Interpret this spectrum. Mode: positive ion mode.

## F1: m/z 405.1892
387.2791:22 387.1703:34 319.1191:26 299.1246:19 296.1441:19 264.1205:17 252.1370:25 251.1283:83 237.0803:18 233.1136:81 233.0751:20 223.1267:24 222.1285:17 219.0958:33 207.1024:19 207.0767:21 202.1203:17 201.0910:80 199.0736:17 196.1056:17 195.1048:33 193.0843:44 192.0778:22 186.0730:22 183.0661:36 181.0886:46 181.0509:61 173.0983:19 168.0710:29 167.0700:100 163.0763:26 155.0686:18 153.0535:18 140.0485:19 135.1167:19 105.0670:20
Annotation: Tentatively Fragransin B2, COc1cc(C2OC(c3cc(OC)c(O)c(OC)c3)C(C)C2C)cc(OC)c1O or a related isomer (C22H28O7, [M+H]+). Retention time: 285 s.

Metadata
Species: Homo sapiens
MS platform: maXis
Preparation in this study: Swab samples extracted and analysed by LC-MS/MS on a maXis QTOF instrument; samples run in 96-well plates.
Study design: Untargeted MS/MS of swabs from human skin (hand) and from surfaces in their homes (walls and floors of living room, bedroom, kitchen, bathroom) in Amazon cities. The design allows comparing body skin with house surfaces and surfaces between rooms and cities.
Material: skin of right hand
Title: Amazon skin and environmental samples
